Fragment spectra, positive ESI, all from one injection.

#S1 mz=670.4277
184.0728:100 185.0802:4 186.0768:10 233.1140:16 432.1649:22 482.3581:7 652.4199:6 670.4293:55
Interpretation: Tentative formulas, best first: C37H61NNaO8+ 0.22. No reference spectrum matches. It comes off at 2.8 min.

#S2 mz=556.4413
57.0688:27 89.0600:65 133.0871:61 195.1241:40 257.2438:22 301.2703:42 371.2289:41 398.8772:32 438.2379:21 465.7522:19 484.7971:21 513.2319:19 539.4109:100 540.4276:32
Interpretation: Composition C28H62NO9+; not identified further. It comes off at 2.8 min.

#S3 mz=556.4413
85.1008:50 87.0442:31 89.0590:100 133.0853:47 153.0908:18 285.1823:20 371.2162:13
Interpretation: [M+NH4]+ of C28H58O9; a weak lead is Octaethylene glycol monododecyl ether, CCCCCCCCCCCCOCCOCCOCCOCCOCCOCCOCCOCCO or something close to it. Class: Organooxygen compounds. It comes off at 2.8 min.
Fragment ions: 153.0908 C9H13O2+ | 133.0853 C6H13O3+ | 89.0590 C4H9O2+ | 87.0442 C4H7O2+ | 85.1008 C6H13+
Candidates for C28H58O9 [M+NH4]+, with the chance of each: Octaethylene glycol monododecyl ether, CCCCCCCCCCCCOCCOCCOCCOCCOCCOCCOCCOCCO: 0.62 | something else: 0.38

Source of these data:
Species: Tunicata
Instrument: 6545 Q-TOF LC/MS
Preparation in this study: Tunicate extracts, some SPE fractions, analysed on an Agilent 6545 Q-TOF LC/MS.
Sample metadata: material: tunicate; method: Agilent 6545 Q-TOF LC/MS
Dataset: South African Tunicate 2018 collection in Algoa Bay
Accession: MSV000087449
